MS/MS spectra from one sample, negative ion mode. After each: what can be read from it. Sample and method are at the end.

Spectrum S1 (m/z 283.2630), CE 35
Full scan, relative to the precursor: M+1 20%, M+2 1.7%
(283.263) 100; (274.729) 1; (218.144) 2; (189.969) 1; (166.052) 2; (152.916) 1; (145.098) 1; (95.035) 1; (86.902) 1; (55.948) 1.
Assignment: Ion formula probably C18H35O2-. Eluted at 766 s.

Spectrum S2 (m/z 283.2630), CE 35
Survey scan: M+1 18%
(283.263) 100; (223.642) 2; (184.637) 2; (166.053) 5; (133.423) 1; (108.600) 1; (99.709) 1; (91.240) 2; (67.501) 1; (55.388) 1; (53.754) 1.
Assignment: Composition C18H35O2-; not identified further. This scan alone may not settle the call. Eluted at 789 s.

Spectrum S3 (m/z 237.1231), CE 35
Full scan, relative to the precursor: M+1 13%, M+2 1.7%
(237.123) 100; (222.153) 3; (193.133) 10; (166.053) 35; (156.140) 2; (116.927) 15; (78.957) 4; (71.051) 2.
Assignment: Small ions: 156.140 C9H18NO-, 71.051 C4H7O-. Eluted at 712 s.

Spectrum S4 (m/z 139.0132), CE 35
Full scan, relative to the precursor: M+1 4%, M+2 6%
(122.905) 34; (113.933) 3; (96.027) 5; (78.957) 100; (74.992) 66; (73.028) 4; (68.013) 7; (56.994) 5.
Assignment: Likely inorganic or metal-containing ion. This scan alone may not settle the call. Estimated probability 0.78. Eluted at 668 s.

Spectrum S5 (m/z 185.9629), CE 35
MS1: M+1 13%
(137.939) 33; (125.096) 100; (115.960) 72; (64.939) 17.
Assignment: Likely inorganic or metal-containing ion. This scan alone may not settle the call. Estimated probability 0.78. Eluted at 783 s.

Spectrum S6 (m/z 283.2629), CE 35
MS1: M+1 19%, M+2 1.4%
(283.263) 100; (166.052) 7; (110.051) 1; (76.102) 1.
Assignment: Ion formula probably C18H35O2-. Eluted at 715 s.

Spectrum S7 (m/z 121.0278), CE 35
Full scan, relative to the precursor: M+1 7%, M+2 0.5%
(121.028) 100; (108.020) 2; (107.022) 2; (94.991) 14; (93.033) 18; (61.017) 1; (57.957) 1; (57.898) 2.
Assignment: Mass differences fit CO to 93.033. Small ions: 108.020 C4H2N3O-. Eluted at 708 s.

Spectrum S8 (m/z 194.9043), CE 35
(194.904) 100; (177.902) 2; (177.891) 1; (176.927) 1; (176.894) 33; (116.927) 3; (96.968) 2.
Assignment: Likely inorganic or metal-containing ion. Estimated probability 0.80. Eluted at 746 s.

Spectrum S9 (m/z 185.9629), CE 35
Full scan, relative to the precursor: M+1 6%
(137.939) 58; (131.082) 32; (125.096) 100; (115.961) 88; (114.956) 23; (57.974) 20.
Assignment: Likely inorganic or metal-containing ion. Estimated probability 0.80. Eluted at 685 s.

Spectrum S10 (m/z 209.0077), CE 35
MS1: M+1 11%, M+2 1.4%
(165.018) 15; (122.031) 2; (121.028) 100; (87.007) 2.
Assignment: Ion formula probably C9H5O6-. This scan alone may not settle the call. Some main peaks are unassigned, so the spectrum may be mixed. Eluted at 759 s.

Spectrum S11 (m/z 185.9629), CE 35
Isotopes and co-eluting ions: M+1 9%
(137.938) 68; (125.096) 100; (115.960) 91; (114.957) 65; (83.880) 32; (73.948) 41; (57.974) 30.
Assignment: Likely inorganic or metal-containing ion. Estimated probability 0.80. Eluted at 723 s.

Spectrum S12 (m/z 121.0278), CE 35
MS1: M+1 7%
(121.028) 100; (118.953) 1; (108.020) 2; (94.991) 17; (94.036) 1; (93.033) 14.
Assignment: Mass differences fit CO to 93.033. Small ions: 108.020 C4H2N3O-. Eluted at 756 s.

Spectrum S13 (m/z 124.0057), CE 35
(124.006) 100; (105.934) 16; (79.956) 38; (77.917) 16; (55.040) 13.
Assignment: Likely inorganic or metal-containing ion. Estimated probability 0.65. Eluted at 729 s.

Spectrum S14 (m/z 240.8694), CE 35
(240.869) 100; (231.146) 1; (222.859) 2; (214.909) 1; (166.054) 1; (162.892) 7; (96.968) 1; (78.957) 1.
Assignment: Likely inorganic or metal-containing ion. Estimated probability 0.80. Eluted at 685 s.

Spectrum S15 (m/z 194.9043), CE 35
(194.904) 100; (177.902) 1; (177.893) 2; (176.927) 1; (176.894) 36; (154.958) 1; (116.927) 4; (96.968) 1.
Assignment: Likely inorganic or metal-containing ion. Estimated probability 0.80. Eluted at 722 s.

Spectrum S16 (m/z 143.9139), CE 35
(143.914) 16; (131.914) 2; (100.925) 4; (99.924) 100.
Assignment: Likely inorganic or metal-containing ion. Estimated probability 0.80. Eluted at 732 s.

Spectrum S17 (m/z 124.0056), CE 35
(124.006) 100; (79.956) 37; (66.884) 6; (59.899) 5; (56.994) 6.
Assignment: Likely inorganic or metal-containing ion. Estimated probability 0.80. Eluted at 658 s.

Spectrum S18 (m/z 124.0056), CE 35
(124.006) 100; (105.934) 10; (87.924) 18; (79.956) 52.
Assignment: Likely inorganic or metal-containing ion. This scan alone may not settle the call. Estimated probability 0.78. Eluted at 779 s.

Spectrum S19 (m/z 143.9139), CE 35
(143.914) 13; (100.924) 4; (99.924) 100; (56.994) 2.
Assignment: Likely inorganic or metal-containing ion. Estimated probability 0.80. Eluted at 709 s.

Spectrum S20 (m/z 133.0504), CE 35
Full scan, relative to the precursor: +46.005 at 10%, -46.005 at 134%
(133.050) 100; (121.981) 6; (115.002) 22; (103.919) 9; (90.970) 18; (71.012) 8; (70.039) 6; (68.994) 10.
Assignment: Ion formula probably C5H9O4-. This scan alone may not settle the call. Eluted at 799 s.

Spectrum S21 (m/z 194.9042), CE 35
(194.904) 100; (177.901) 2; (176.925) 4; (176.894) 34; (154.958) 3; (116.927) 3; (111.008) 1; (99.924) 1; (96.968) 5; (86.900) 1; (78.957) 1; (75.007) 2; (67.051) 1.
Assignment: Likely inorganic or metal-containing ion. Estimated probability 0.80. Eluted at 696 s.

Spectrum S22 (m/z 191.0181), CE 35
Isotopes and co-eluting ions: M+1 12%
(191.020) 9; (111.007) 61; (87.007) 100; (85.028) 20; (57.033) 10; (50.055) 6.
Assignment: Composition C6H7O7-; not identified further. Some main peaks are unassigned, so the spectrum may be mixed. Eluted at 746 s.

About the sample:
Organism or sample type: Mus musculus
MS platform: Thermo Q Exactive Orbitrap
Preparation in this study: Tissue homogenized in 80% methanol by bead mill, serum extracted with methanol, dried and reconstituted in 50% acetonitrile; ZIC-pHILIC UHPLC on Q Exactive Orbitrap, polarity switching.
Health: diabetic pregnancy (hyperglycemic)
Treatment: 13C-glucose infusion of dam for 3 hours
Time: embryonic day 12
Genotype: Akita diabetic dam
Material: fetal heart
Dataset: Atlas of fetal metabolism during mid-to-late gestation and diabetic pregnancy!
